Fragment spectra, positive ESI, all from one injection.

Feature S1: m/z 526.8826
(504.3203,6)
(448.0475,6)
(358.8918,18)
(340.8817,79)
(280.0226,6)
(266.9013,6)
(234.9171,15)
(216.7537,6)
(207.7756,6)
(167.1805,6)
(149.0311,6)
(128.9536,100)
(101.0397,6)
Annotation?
Likely inorganic or metal-containing ion. RT = 24.8 min CE 35.

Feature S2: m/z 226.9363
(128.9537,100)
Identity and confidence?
Likely inorganic or metal-containing ion. This scan alone may not settle the call. RT = 24.8 min CE 35.

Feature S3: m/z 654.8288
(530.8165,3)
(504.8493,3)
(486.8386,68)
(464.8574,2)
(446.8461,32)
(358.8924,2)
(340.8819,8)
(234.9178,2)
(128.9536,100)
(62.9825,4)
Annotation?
Likely inorganic or metal-containing ion. RT = 24.3 min CE 35.

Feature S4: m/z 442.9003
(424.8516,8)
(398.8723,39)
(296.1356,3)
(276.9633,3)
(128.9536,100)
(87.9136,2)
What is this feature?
Likely inorganic or metal-containing ion. RT = 24.5 min CE 35.

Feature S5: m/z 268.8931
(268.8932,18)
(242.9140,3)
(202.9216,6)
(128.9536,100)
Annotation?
Likely inorganic or metal-containing ion. RT = 24.6 min CE 35.

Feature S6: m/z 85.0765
(85.0766,100) "C4H9N2+ precursor"
(72.9828,1)
(72.9792,1)
(70.0850,1)
(68.0502,13) "C4H6N+ (NH3 lost)"
(62.9825,1)
(61.9746,1)
(58.0659,19) "C3H8N+ (HCN lost)"
(56.0109,1)
What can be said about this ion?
C4H9N2+; most likely C4H8N2 as [M+H]+. No structure assigned. RT = 24.8 min CE 35.

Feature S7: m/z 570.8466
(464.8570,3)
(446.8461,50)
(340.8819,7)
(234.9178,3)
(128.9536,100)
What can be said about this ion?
Likely inorganic or metal-containing ion. RT = 24.8 min CE 35.

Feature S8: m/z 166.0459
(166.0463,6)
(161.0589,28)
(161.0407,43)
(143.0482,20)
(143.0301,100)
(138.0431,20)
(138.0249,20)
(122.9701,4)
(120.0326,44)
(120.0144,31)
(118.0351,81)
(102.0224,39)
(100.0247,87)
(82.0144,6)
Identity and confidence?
Probably not a sample metabolite as such: magnesium adduct ion, MgC5H8N3O2+. The spectrum may be mixed. RT = 24.7 min CE 35.

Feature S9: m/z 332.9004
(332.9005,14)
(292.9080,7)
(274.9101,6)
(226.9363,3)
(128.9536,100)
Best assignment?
Likely inorganic or metal-containing ion. RT = 24.4 min CE 35.

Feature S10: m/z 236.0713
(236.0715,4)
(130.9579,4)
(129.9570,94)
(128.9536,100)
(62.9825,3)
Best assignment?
Likely inorganic or metal-containing ion. RT = 24.4 min CE 35.

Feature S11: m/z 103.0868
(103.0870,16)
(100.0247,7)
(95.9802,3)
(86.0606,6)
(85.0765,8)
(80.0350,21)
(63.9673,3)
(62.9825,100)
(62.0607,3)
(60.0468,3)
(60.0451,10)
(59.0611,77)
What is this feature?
Composition C4H11N2O+; not identified further. This scan alone may not settle the call. Much of the strong signal is not assigned to this ion. RT = 24.7 min CE 35.

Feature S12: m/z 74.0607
(74.0607,100) "C3H8NO+ precursor"
(71.0298,4)
(57.0707,14)
(57.0343,19) "C3H5O+ (NH3 lost)"
(56.0503,76) "C3H6N+ (H2O lost)"
Best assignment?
Ion formula probably C3H8NO+. RT = 24.6 min CE 35.
Possible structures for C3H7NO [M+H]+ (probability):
- 0.15 2-aminoprop-2-en-1-ol, C=C(N)CO
- 0.11 N-Methylacetamide, CNC(C)=O
- 0.09 Propanamide, CCC(N)=O
- 0.08 3-aminoprop-2-en-1-ol, NC=CCO
- 0.07 Aminoacetone, CC(=O)CN
- 0.50 none of these

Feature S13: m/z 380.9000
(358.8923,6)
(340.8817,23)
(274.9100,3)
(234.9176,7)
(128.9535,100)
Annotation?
Likely inorganic or metal-containing ion. RT = 24.8 min CE 35.

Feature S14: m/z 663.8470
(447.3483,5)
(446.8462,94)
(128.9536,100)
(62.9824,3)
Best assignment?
Likely inorganic or metal-containing ion. RT = 24.5 min CE 35.

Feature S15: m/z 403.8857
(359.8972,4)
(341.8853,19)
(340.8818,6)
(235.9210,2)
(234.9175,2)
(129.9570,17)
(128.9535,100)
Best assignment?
Likely inorganic or metal-containing ion. RT = 24.6 min CE 35.

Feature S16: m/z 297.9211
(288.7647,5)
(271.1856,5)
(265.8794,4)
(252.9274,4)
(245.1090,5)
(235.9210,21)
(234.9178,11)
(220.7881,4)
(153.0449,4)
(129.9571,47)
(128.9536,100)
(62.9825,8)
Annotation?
Likely inorganic or metal-containing ion. RT = 24.5 min CE 35.

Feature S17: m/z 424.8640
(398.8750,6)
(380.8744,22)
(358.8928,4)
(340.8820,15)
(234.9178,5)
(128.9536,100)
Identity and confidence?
Likely inorganic or metal-containing ion. RT = 24.5 min CE 35.

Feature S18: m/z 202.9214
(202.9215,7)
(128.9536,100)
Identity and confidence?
Likely inorganic or metal-containing ion. This scan alone may not settle the call. RT = 24.4 min CE 35.

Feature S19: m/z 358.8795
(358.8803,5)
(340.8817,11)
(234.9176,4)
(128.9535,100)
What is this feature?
Likely inorganic or metal-containing ion. The spectrum may be mixed. RT = 24.7 min CE 35.

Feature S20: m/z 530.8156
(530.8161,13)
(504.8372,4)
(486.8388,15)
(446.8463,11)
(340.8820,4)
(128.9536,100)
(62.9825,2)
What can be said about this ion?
Likely inorganic or metal-containing ion. The spectrum may be mixed. RT = 24.5 min CE 35.

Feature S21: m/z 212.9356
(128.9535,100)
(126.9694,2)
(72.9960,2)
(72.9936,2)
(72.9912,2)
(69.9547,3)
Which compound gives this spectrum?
Likely inorganic or metal-containing ion. RT = 24.6 min CE 35.

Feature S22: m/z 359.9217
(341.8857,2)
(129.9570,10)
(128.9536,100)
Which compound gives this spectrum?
Likely inorganic or metal-containing ion. RT = 24.6 min CE 35.

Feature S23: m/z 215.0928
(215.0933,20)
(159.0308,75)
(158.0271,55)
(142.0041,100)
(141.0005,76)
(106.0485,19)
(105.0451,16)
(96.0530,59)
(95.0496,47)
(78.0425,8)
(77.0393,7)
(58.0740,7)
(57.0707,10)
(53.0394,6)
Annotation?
Mass differences fit C4H8 to 159.0308. Small ions: 105.0451 C6H5N2+, 95.0496 C6H7O+, 77.0393 C6H5+. RT = 24.5 min CE 35.

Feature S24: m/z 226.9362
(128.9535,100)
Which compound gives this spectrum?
Likely inorganic or metal-containing ion. This scan alone may not settle the call. RT = 24.7 min CE 35.

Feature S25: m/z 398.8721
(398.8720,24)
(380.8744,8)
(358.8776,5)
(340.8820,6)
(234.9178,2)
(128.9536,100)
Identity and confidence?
Likely inorganic or metal-containing ion. RT = 24.7 min CE 35.

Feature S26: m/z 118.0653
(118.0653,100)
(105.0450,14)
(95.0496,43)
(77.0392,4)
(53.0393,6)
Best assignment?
Ion formula probably C8H8N+. RT = 24.7 min CE 35.

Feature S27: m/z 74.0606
(74.0607,100) "C3H8NO+ precursor"
(71.0298,4)
(57.0707,10)
(57.0343,18) "C3H5O+ (NH3 lost)"
(56.0503,70) "C3H6N+ (H2O lost)"
What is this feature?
Ion formula probably C3H8NO+. The spectrum may be mixed. RT = 24.4 min CE 35.
Possible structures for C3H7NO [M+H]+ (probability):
- 0.15 2-aminoprop-2-en-1-ol, C=C(N)CO
- 0.11 N-Methylacetamide, CNC(C)=O
- 0.09 Propanamide, CCC(N)=O
- 0.08 3-aminoprop-2-en-1-ol, NC=CCO
- 0.07 Aminoacetone, CC(=O)CN
- 0.50 none of these

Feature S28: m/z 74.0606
(74.0607,100) "C3H8NO+ precursor"
(71.0298,3)
(57.0707,8)
(57.0343,17) "C3H5O+ (NH3 lost)"
(56.0503,73) "C3H6N+ (H2O lost)"
Identity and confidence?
Ion formula probably C3H8NO+. RT = 24.7 min CE 35.
Possible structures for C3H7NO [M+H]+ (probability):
- 0.15 2-aminoprop-2-en-1-ol, C=C(N)CO
- 0.11 N-Methylacetamide, CNC(C)=O
- 0.09 Propanamide, CCC(N)=O
- 0.08 3-aminoprop-2-en-1-ol, NC=CCO
- 0.07 Aminoacetone, CC(=O)CN
- 0.50 none of these

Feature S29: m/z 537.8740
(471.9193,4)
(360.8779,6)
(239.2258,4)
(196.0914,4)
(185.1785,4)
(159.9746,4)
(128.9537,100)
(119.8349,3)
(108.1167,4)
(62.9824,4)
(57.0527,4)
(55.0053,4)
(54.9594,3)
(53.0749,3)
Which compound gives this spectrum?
Likely inorganic or metal-containing ion. RT = 24.5 min CE 35.

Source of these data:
Mass spectrometer: Q Exactive
Study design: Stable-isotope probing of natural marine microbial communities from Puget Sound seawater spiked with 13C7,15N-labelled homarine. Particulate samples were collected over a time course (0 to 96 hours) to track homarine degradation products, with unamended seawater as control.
Latitude and longitude as deposited: 48.15 N, 123.01 W
Setting: Puget Sound seawater, 8 m depth, summer
Time: 0 hours
Dose: 90 nM
Material: marine particulate matter on filter
Method: HILIC positive mode DDA
Treatment: 13C7,15N-labelled homarine
Project: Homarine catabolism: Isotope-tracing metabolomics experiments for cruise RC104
